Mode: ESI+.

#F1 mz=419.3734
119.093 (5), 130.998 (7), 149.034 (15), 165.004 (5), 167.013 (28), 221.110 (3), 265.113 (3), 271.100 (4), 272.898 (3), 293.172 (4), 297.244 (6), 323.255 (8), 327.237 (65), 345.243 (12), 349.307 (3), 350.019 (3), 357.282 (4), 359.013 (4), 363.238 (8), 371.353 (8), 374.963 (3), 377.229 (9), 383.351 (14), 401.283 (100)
Composition C24H51O5+; not identified further. A better scan would help confirm this. Some main peaks are unassigned, so the spectrum may be mixed. It comes off at 30.1 min.

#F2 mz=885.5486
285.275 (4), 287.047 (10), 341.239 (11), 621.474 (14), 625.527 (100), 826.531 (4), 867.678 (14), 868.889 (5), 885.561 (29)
Ion formula probably C47H82O13P+. It comes off at 30.1 min.

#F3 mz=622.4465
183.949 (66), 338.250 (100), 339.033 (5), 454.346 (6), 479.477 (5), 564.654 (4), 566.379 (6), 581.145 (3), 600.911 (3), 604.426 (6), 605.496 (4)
Ion formula probably C32H65NO8P+. A better scan would help confirm this. It comes off at 30.2 min.

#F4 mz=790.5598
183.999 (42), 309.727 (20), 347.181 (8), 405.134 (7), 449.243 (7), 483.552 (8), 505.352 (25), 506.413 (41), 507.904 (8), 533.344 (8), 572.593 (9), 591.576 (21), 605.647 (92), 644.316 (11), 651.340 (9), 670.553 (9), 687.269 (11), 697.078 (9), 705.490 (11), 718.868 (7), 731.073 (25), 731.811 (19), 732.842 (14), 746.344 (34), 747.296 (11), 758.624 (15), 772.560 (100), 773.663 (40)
Ion formula probably C42H81NO10P+. A better scan would help confirm this. It comes off at 30.4 min.

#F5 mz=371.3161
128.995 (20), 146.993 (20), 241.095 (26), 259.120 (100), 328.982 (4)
Composition C22H43O4+; not identified further. A better scan would help confirm this. Some main peaks are unassigned, so the spectrum may be mixed. It comes off at 30.5 min.

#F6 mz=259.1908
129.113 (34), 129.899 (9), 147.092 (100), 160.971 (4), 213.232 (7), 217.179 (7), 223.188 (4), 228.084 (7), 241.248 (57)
Fragments with one fitting formula: 147.092 C9H11N2+, 129.113 C5H13N4+. It comes off at 30.6 min.

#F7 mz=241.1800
93.069 (14, C7H9+), 95.085 (32, C7H11+), 97.101 (26, C7H13+), 101.060 (71, C5H9O2+), 107.086 (20, C8H11+), 109.101 (39, C8H13+), 111.044 (100, C6H7O2+), 121.101 (37, C9H13+), 123.117 (16, C9H15+), 128.824 (9), 129.055 (43, C6H9O3+), 135.117 (32, C10H15+), 162.992 (17), 163.147 (14), 177.008 (56), 177.163 (34, C13H21+), 198.897 (17), 205.175 (10), 205.194 (30), 223.168 (29), 231.925 (12)
Ion formula probably C14H25O3+. (p = 0.87). It comes off at 30.7 min.

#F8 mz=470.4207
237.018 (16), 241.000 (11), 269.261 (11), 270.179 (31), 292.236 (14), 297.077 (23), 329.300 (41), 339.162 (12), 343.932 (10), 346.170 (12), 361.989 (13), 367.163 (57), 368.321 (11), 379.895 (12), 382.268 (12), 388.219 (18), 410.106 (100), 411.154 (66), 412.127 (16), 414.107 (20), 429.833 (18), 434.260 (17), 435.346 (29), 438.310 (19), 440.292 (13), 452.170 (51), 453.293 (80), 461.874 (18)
Ion formula probably C28H56NO4+. Some main peaks are unassigned, so the spectrum may be mixed. It comes off at 30.8 min.

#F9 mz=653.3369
117.010 (100), 147.020 (21, C5H8O3P+), 147.080 (9, C10H11O+), 147.117 (8, C11H15+), 149.036 (4, C5H10O3P+), 159.021 (11, C6H8O3P+), 165.031 (11, C5H10O4P+), 179.046 (4, C6H12O4P+), 184.073 (17, C9H12O4+•), 189.031 (60, C7H10O4P+), 211.051 (25, C10H12O3P+), 215.082 (4), 241.062 (39, C11H14O4P+), 245.094 (57, C11H18O4P+), 255.078 (4), 259.013 (13, C6H13O7P2+), 267.114 (6, C14H20O3P+), 297.124 (9, C15H22O4P+), 323.177 (14, C18H28O3P+), 335.044 (6, C12H17O7P2+), 353.187 (34, C19H30O4P+), 361.096 (10, C15H23O6P2+), 363.172 (4, C20H28O4P+), 383.198 (18, C20H32O5P+), 391.107 (29, C16H25O7P2+), 401.209 (10), 417.158 (6, C19H31O6P2+), 447.169 (28, C20H33O7P2+)
Ion formula probably C34H55O8P2+. (p = 0.50). It comes off at 30.9 min.

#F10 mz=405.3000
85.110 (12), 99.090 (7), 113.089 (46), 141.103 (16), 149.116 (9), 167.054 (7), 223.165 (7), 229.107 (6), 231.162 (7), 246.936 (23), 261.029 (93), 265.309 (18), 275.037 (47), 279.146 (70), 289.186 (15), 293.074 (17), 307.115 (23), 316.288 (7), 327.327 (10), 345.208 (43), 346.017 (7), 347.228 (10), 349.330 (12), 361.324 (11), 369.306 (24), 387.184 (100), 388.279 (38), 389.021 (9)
Composition C25H41O4+; not identified further. A better scan would help confirm this. Some main peaks are unassigned, so the spectrum may be mixed. It comes off at 31.1 min.

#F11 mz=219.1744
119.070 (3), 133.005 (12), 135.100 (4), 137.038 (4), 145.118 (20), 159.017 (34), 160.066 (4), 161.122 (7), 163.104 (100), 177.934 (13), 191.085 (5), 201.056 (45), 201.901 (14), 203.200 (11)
Ion formula probably C15H23O+. A better scan would help confirm this. Some main peaks are unassigned, so the spectrum may be mixed. It comes off at 31.1 min.

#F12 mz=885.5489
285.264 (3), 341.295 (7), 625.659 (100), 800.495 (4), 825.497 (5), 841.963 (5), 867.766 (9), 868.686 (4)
Composition C47H82O13P+; not identified further. A better scan would help confirm this. Some main peaks are unassigned, so the spectrum may be mixed. It comes off at 31.2 min.

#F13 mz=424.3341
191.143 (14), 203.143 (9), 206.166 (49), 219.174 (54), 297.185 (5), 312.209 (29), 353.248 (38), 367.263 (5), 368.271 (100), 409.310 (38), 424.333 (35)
Precursor loses C4H8 to 368.271. Ranked ion formulas (unconfirmed): C25H47NO2P+ (100% of fragment height); C27H42N3O+ (100% of fragment height). It comes off at 31.2 min.

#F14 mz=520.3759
155.010 (6, C3H8O5P+), 348.362 (100, C24H46N+), 366.373 (59, C24H48NO+), 446.339 (17, C24H49NO4P+), 502.365 (48, C27H53NO5P+), 520.377 (56, precursor)
Likely the lipid LPC O-19:2 (C27H54NO6P, [M+H]+). (p = 0.81). It comes off at 31.2 min.

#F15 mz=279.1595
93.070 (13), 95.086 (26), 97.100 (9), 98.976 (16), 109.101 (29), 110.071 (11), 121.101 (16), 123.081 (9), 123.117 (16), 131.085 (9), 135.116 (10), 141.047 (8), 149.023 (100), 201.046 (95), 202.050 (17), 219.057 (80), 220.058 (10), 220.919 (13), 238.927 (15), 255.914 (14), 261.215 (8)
Composition C16H23O4+; not identified further. A better scan would help confirm this. It comes off at 31.4 min.

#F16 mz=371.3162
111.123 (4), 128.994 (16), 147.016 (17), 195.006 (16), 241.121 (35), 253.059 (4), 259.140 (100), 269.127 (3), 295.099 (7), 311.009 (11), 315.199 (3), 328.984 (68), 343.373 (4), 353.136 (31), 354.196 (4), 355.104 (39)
Composition C22H43O4+; not identified further. A better scan would help confirm this. Some main peaks are unassigned, so the spectrum may be mixed. It comes off at 31.6 min.

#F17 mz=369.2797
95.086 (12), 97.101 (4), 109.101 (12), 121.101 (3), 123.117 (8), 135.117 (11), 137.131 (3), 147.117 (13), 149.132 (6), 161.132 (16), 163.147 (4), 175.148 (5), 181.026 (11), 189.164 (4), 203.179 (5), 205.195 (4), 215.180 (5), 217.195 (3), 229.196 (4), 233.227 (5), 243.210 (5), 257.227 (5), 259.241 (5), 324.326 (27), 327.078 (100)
Fragments with one fitting formula: 161.132 C12H17+, 149.132 C11H17+, 147.117 C11H15+, 135.117 C10H15+, 123.117 C9H15+, 109.101 C8H13+, 95.086 C7H11+. It comes off at 31.6 min.

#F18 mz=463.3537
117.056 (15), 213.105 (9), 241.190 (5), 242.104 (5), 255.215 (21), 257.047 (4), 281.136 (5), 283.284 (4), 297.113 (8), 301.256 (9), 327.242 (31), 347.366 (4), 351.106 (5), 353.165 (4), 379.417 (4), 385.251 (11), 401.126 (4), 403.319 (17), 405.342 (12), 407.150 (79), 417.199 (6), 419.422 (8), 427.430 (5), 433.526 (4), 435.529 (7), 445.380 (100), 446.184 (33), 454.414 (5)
Ion formula probably C27H47N2O4+. A better scan would help confirm this. Some main peaks are unassigned, so the spectrum may be mixed. It comes off at 31.6 min.

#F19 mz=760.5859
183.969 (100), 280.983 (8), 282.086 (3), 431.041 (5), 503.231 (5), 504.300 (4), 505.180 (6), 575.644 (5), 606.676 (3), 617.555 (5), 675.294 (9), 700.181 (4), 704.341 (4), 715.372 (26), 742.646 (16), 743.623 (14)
Composition C42H83NO8P+; not identified further. A better scan would help confirm this. Some main peaks are unassigned, so the spectrum may be mixed. It comes off at 31.8 min.

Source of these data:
Sample origin: Homo sapiens
Instrument: LTQ Orbitrap Velos
Preparation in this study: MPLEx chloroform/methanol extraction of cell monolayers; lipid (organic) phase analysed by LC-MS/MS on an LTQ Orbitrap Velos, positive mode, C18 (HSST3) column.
Run details: method: lipidomics LC-MS/MS, positive mode, C18 column, LTQ Orbitrap Velos; material: cultured lung cells, lipid extract; treatment: mock infection; extract: MPLEx chloroform/methanol, organic phase (lipids); strain: Calu-3; time: 12 h
Data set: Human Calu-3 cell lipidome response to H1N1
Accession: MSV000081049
